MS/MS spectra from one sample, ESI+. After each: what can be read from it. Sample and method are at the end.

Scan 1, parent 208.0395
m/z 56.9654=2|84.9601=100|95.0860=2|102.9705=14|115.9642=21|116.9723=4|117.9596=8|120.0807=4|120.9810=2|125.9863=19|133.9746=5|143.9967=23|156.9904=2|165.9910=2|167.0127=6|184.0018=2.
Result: Likely calcium adduct ion: CaC7H10N3O2+. A better scan would help confirm this. (p = 0.79). Retention time: 5.9 min.

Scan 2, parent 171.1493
m/z 55.0550=15 <C4H7+>|69.0705=9 <C5H9+>|70.0658=14 <C4H8N+>|72.0450=47 <C3H6NO+ loss of C6H13N>|83.0860=14 <C6H11+ loss of C3H8N2O>|84.0449=100 <C4H6NO+ loss of C5H13N>|86.0969=30 <C5H12N+ loss of C4H7NO>|88.9530=17|89.0714=42 <C3H9N2O+ loss of C6H10>|90.9037=44|92.0499=16 <C6H6N+ loss of C3H13NO>|93.0577=21 <C6H7N+•>|110.0604=8|122.0194=8|124.0758=12|126.0551=14|126.0913=18 <C7H12NO+ loss of C2H7N>|128.0708=8|128.9509=31|130.0499=74|130.9664=9|131.9298=35|146.9612=12|148.9773=10|149.9403=53|150.0142=8|152.0707=13|171.1490=48 <C9H19N2O+ precursor>.
Result: Ion formula probably C9H19N2O+. (p = 0.57). Retention time: 5.8 min.

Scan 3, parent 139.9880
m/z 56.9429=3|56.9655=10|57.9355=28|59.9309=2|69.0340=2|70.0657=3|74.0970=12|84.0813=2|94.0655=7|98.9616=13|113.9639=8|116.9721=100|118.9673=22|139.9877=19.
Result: Likely inorganic or metal-containing ion. (p = 0.80). Retention time: 5.9 min.

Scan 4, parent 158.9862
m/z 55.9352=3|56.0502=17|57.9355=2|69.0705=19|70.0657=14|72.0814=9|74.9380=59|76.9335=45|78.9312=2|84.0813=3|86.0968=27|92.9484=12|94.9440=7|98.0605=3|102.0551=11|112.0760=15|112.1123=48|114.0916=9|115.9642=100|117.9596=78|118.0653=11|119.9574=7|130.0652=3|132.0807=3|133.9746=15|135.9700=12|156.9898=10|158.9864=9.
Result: Likely inorganic or metal-containing ion. A better scan would help confirm this. (p = 0.78). Retention time: 5.8 min.

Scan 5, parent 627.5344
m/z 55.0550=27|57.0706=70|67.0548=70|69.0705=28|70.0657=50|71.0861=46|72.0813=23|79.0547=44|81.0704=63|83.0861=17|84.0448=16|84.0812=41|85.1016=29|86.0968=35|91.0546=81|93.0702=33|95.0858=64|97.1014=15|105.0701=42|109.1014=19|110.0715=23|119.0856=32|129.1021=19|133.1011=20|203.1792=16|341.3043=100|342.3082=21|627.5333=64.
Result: Low-mass fragments fit 133.1011 C10H13+, 119.0856 C9H11+, 110.0715 C5H8N3+, 109.1014 C8H13+, 105.0701 C8H9+, 97.1014 C7H13+, 95.0858 C7H11+, 93.0702 C7H9+, 91.0546 C7H7+, 86.0968 C5H12N+, 85.1016 C6H13+, 84.0812 C5H10N+, 84.0448 C4H6NO+, 83.0861 C6H11+, 81.0704 C6H9+, 79.0547 C6H7+, 72.0813 C4H10N+, 71.0861 C5H11+, 70.0657 C4H8N+, 69.0705 C5H9+, 67.0548 C5H7+, 57.0706 C4H9+, 55.0550 C4H7+. Retention time: 5.9 min.

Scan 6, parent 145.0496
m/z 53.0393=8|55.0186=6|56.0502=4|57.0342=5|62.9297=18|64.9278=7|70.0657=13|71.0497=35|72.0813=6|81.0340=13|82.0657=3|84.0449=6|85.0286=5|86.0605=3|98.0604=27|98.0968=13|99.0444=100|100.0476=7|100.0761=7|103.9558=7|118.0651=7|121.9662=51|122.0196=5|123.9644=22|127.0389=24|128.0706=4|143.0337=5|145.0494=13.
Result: Mass differences fit H2O to 127.0389, CH2O2 to 99.0444, CH2O2 + H2O to 81.0340, C2H2O3 to 71.0497. Low-mass fragments fit 99.0444 C5H7O2+, 85.0286 C4H5O2+, 84.0449 C4H6NO+, 81.0340 C5H5O+, 71.0497 C4H7O+, 57.0342 C3H5O+, 55.0186 C3H3O+, 53.0393 C4H5+. Retention time: 5.9 min.

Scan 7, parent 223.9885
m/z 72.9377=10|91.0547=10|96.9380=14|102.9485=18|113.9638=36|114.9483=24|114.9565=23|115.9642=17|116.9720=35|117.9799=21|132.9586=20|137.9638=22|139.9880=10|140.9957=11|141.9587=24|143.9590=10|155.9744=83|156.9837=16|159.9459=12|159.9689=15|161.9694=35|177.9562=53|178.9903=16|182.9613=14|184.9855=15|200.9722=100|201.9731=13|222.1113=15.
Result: Likely inorganic or metal-containing ion. (p = 0.65). Retention time: 5.9 min.

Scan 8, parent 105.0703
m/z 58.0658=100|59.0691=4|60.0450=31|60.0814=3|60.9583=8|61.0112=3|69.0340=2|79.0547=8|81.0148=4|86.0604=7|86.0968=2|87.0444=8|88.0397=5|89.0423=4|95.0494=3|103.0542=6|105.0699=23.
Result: Ion formula probably C8H9+. May be an in-source fragment. Some main peaks are unassigned, so the spectrum may be mixed. Retention time: 5.9 min.

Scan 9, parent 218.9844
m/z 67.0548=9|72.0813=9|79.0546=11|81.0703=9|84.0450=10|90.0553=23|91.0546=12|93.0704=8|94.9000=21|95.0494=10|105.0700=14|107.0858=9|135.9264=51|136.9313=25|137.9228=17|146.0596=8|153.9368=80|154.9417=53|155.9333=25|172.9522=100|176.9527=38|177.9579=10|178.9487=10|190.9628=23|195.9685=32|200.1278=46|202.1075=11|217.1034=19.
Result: Likely inorganic or metal-containing ion. A better scan would help confirm this. (p = 0.78). Retention time: 5.9 min.

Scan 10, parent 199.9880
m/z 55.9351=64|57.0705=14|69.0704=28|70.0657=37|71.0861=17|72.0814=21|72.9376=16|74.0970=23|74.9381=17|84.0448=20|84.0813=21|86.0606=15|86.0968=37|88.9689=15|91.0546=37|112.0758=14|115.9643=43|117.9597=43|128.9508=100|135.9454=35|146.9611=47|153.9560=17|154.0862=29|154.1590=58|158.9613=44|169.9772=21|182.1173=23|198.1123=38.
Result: Likely inorganic or metal-containing ion. (p = 0.80). Retention time: 5.9 min.

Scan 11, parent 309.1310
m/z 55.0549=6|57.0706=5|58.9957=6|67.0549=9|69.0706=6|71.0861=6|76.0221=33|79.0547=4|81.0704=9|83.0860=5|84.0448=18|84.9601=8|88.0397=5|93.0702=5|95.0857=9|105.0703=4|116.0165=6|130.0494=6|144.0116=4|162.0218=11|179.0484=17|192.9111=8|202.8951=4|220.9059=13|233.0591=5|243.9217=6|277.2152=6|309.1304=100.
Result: Low-mass fragments fit 105.0703 C8H9+, 95.0857 C7H11+, 93.0702 C7H9+, 88.0397 C3H6NO2+, 84.0448 C4H6NO+, 83.0860 C6H11+, 81.0704 C6H9+, 79.0547 C6H7+, 71.0861 C5H11+, 69.0706 C5H9+, 67.0549 C5H7+, 57.0706 C4H9+, 55.0549 C4H7+. Retention time: 5.9 min.

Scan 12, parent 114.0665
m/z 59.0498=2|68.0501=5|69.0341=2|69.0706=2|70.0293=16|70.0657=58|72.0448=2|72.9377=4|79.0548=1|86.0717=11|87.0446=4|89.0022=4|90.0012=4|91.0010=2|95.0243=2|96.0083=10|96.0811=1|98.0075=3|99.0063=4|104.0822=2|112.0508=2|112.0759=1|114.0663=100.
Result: Ion formula C4H8N3O+; adduct and structure open. Retention time: 5.9 min.

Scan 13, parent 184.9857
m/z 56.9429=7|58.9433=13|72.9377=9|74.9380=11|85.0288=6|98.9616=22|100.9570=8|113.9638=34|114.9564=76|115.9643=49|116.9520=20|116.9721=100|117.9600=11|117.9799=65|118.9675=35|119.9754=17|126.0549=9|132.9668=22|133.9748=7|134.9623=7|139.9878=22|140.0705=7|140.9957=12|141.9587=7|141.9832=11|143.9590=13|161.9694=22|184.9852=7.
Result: Likely inorganic or metal-containing ion. (p = 0.80). Retention time: 5.8 min.

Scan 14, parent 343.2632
m/z 55.0549=19 <C4H7+>|56.9654=17|57.0342=10 <C3H5O+>|57.0705=67 <C4H9+>|67.0548=31 <C5H7+>|69.0704=30 <C5H9+>|71.0863=30 <C5H11+>|72.0815=8|79.0547=19 <C6H7+>|81.0704=41 <C6H9+>|83.0859=17 <C6H11+>|84.0814=7|84.9599=16|85.1019=28 <C6H13+>|86.0968=9|91.0545=27 <C7H7+>|93.0701=24 <C7H9+>|95.0859=50 <C7H11+>|105.0699=16 <C8H9+>|107.0858=22 <C8H11+>|109.1014=23 <C8H13+>|119.0855=8 <C9H11+>|131.0854=16 <C10H11+>|133.1014=19 <C10H13+>|173.1323=7 <C13H17+>|184.0730=23|341.3044=100|343.2634=40 <C23H35O2+ precursor>.
Result: Ion formula probably C23H35O2+. (p = 0.71). Retention time: 5.9 min.

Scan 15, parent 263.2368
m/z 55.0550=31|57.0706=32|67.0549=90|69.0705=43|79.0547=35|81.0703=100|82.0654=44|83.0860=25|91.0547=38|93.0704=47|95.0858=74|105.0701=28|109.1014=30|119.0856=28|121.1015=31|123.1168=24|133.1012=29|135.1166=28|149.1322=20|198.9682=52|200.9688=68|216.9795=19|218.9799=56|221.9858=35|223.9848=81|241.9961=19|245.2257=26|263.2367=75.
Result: Low-mass fragments fit 149.1322 C11H17+, 135.1166 C10H15+, 133.1012 C10H13+, 123.1168 C9H15+, 121.1015 C9H13+, 119.0856 C9H11+, 109.1014 C8H13+, 105.0701 C8H9+, 95.0858 C7H11+, 93.0704 C7H9+, 91.0547 C7H7+, 83.0860 C6H11+, 81.0703 C6H9+, 79.0547 C6H7+, 69.0705 C5H9+, 67.0549 C5H7+, 57.0706 C4H9+, 55.0550 C4H7+. Retention time: 5.8 min.

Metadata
Organism or sample type: Mus musculus
Mass spectrometer: Q Exactive Plus
Sample: material: oesophagus; strain: C3H/HeJ; method: C8 column, positive mode, Q Exactive Plus; time: 17 days after infection; health: healthy; treatment: uninfected, no treatment
Study: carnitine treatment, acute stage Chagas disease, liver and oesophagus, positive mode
